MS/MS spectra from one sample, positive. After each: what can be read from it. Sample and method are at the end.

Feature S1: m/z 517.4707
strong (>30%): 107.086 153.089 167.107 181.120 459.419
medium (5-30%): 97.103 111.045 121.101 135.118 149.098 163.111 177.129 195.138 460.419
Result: Ranked ion formulas (unconfirmed): C33H61N2O2+ 0.29. Fragments with one fitting formula: 135.118 C10H15+. RT = 1166 s

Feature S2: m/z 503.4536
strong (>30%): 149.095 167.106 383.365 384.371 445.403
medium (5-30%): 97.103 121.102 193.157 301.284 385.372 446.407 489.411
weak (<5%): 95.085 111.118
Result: Ranked ion formulas (unconfirmed): C32H59N2O2+ 0.12. Fragments with one fitting formula: 121.102 C9H13+. RT = 1129 s

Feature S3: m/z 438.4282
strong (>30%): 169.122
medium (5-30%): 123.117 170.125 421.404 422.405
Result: Ranked ion formulas (unconfirmed): C28H56NO2+ 0.88. Under C28H56NO2+: fragments: 421.404 C28H53O2+, 169.122 C10H17O2+, 123.117 C9H15+. Mass differences fit NH3 to 421.404. RT = 1168 s

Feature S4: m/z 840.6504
strong (>30%): 279.085 [C14H15O6+] 297.096 [C14H17O7+] 336.143 [C17H22NO6+] 409.221 [C22H33O7+] 651.483 [C38H67O8+]
medium (5-30%): 169.121 [C10H17O2+] 235.094 [C13H15O4+] 280.089 298.101 337.147 410.225 421.402 [C28H53O2+] 521.347 652.486
Result: Ion formula probably C48H90NO10+. (p = 0.81). RT = 1175 s

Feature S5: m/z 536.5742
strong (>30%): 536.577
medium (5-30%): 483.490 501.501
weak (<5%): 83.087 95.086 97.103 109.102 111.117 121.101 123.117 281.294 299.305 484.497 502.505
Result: Fragments with one fitting formula: 111.117 C8H15+, 109.102 C8H13+, 97.103 C7H13+, 95.086 C7H11+, 83.087 C6H11+. RT = 1117 s

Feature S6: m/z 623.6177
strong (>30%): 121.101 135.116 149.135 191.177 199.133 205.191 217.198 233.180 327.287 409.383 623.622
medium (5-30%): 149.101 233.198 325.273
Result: No confident match or formula. RT = 1163 s

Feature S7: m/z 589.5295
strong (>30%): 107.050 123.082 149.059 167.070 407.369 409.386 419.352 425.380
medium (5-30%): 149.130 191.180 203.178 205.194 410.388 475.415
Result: Unknown. RT = 1153 s

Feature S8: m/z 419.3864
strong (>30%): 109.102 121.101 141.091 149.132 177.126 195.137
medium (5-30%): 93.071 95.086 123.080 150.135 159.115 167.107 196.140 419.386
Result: Ranked ion formulas (unconfirmed): C28H51O2+ 0.61. Under C28H51O2+: main product ions: 195.137 C12H19O2+, 177.126 C12H17O+, 167.107 C10H15O2+, 159.115 C12H15+, 149.132 C11H17+, 141.091 C8H13O2+, 123.080 C8H11O+, 121.101 C9H13+, 109.102 C8H13+, 95.086 C7H11+, 93.071 C7H9+. RT = 1120 s

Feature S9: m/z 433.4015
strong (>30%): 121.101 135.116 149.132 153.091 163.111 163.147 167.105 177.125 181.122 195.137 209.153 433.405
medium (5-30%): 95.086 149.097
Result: Ranked ion formulas (unconfirmed): C29H53O2+ 0.41; C24H53N2O4+ 0.21. Fragments with one fitting formula: 95.086 C7H11+. RT = 1164 s

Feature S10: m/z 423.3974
strong (>30%): 169.123 177.163 [C13H21+] 423.397 [precursor]
medium (5-30%): 95.087 [C7H11+] 109.101 [C8H13+] 135.117 [C10H15+] 137.133 [C10H17+] 149.132 [C11H17+] 163.145 191.180 [C14H23+] 203.178 [C15H23+] 231.210 [C17H27+] 299.275 [C22H35+] 341.318 [C25H41+ loss of C6H10]
Result: Ion formula probably C31H51+. This scan alone may not settle the call. (p = 0.80). RT = 1155 s

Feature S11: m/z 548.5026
strong (>30%): 107.050 [C7H7O+] 149.060 [C9H9O2+] 167.070 [C9H11O3+] 419.352 [C27H47O3+] 475.415 [C31H55O3+ loss of C4H11N]
medium (5-30%): 150.062 163.111 [C11H15O+] 168.073 205.121 [C13H17O2+] 420.355 476.418
weak (<5%): 219.173 [C15H23O+] 421.357
Result: Likely Irganox 1076, CCCCCCCCCCCCCCCCCCOC(=O)CCc1cc(C(C)(C)C)c(O)c(C(C)(C)C)c1 or a close isomer (C35H62O3, [M+NH4]+). Class: Fatty Acyls. (p = 0.72). RT = 1151 s.
Chance of each structure for C35H62O3 [M+NH4]+: Irganox 1076, CCCCCCCCCCCCCCCCCCOC(=O)CCc1cc(C(C)(C)C)c(O)c(C(C)(C)C)c1 (72%); octadecyl 3-(2,3-ditert-butyl-4-hydroxyphenyl)propanoate, CCCCCCCCCCCCCCCCCCOC(=O)CCc1ccc(O)c(C(C)(C)C)c1C(C)(C)C (5%); none of these (23%)

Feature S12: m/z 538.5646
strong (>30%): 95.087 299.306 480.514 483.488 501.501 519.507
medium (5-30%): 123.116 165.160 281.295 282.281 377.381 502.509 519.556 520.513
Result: Fragments with one fitting formula: 95.087 C7H11+. RT = 1202 s

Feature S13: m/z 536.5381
strong (>30%): 95.086 [C7H11+] 109.100 [C8H13+] 149.131 [C11H17+] 393.372 [C26H49O2+] 483.488 [C35H63+ loss of 2 H2O + NH3] 501.502 [C35H65O+ loss of H2O + NH3] 502.505 519.511 [C35H67O2+ loss of NH3] 520.513
medium (5-30%): 97.101 [C7H13+] 111.117 [C8H15+] 123.117 [C9H15+] 299.302 377.377 [C26H49O+]
Result: Ion formula probably C35H70NO2+. (p = 0.77). RT = 1200 s

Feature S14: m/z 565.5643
strong (>30%): 282.279 [C18H36NO+] 299.304 [C18H39N2O+] 327.336 [C20H43N2O+] 565.567 [precursor]
medium (5-30%): 281.294 [C18H37N2+] 283.281 300.308 309.324 [C20H41N2+] 310.311 [C20H40NO+] 328.339 410.386
weak (<5%): 311.313 409.382 [C25H49N2O2+]
Result: Likely N-[2-(hexadecanoylamino)ethyl]octadecanamide, CCCCCCCCCCCCCCCCCC(=O)NCCNC(=O)CCCCCCCCCCCCCCC or a close isomer (C36H72N2O2, [M+H]+). (p = 0.71). RT = 1158 s.
Chance of each structure for C36H72N2O2 [M+H]+: N-[2-(hexadecanoylamino)ethyl]octadecanamide, CCCCCCCCCCCCCCCCCC(=O)NCCNC(=O)CCCCCCCCCCCCCCC (71%); none of these (29%)

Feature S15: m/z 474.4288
strong (>30%): 397.383 [C29H49+ loss of C2H7NO2] 398.386
medium (5-30%): 177.163 [C13H21+] 315.303 [C23H39+] 399.389
Result: Likely formula C31H52O2 ([M+NH4]+, ion C31H56NO2+). This scan alone may not settle the call. (p = 0.81). RT = 1148 s

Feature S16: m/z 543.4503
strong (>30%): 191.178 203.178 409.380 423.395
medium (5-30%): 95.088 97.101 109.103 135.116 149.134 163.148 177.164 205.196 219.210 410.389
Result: Ranked ion formulas (unconfirmed): C34H59N2O3+ 0.25. Fragments with one fitting formula: 149.134 C11H17+, 109.103 C8H13+, 97.101 C7H13+. RT = 1156 s

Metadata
Source: Euphorbia milii
Acquired on: Maxis II q-TOF
Preparation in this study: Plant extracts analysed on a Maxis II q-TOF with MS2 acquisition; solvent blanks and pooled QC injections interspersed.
Material: stem
Data set: Various plant parts
